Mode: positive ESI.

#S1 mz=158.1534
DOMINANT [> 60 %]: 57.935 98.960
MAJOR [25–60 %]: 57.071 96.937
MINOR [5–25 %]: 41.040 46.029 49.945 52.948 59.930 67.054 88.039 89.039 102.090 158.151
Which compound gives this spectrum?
Tentative composition C9H20NO+. The call may need more than this one scan. Much of the strong signal is not assigned to this ion.

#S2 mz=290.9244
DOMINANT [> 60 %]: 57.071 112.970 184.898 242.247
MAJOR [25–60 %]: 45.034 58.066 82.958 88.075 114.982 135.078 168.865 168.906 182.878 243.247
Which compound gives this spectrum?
Small ions: 88.075 C4H10NO+, 58.066 C3H8N+, 45.034 C2H5O+. No confident formula. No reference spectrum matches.

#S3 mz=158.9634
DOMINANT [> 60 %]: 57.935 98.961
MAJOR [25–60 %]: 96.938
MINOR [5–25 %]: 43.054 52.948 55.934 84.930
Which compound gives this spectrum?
Reads as inorganic or metal-containing ion.

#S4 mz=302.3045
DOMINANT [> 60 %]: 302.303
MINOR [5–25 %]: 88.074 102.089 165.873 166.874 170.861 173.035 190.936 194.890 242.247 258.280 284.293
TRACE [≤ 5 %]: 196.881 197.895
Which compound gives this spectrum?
Composition C18H40NO2+; not identified further.

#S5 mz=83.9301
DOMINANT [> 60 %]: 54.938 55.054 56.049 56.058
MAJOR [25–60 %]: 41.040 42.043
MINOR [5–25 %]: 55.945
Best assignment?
No confident formula. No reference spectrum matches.

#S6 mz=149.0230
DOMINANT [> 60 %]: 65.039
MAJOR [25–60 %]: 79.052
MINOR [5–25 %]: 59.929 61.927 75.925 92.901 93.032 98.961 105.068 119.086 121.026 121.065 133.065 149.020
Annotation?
Composition C8H5O3+; not identified further.

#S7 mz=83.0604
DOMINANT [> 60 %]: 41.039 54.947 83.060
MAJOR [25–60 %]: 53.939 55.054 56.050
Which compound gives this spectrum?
Ion C4H7N2+, likely [M+H]+ of C4H6N2; structure open.

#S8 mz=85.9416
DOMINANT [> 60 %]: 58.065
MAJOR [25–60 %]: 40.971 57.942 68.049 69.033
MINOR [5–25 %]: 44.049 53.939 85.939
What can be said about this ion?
No confident formula. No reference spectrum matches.

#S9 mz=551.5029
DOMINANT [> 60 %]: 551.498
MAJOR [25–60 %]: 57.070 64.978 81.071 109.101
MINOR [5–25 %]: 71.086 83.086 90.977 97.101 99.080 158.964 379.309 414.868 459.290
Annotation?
Tentative composition C35H67O4+.
Fragment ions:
  57.070 = C4H9+
  71.086 = C5H11+
  83.086 = C6H11+
  97.101 = C7H13+
  99.080 = C6H11O+
  109.101 = C8H13+
  551.498 = C35H67O4+ (precursor)

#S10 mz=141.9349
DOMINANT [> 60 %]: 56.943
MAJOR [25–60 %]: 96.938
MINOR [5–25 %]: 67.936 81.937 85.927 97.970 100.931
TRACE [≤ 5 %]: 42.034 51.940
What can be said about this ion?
Reads as inorganic or metal-containing ion.

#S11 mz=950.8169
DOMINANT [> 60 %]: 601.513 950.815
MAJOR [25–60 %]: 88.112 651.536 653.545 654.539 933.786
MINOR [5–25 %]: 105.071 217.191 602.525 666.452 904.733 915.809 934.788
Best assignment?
Composition C61H108NO6+; not identified further. Likely class: Glycerolipids.
Fragment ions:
  105.071 = C8H9+
  651.536 = C43H71O4+
  653.545 = C43H73O4+
  654.539 = C42H72NO4+
  933.786 = C61H105O6+
  950.815 = C61H108NO6+ (precursor)

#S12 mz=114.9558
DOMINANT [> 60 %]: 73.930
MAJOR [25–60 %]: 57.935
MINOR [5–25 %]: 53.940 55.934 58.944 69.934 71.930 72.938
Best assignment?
Reads as inorganic or metal-containing ion.

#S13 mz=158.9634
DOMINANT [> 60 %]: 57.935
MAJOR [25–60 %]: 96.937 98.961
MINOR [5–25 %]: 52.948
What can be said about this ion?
Reads as inorganic or metal-containing ion.

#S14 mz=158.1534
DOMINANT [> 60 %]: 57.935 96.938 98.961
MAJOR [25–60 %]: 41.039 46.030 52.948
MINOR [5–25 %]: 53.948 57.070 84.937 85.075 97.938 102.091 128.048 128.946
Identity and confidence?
Tentative composition C9H20NO+. The call may need more than this one scan. Much of the strong signal is not assigned to this ion.

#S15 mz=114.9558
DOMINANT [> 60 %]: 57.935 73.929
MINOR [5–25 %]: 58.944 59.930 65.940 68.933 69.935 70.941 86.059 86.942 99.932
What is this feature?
Reads as inorganic or metal-containing ion.

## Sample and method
Species: Homo sapiens
MS platform: 6545 Q-TOF LC/MS
Project: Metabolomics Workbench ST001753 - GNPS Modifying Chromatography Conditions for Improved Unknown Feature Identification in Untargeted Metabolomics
Tags: GNPS
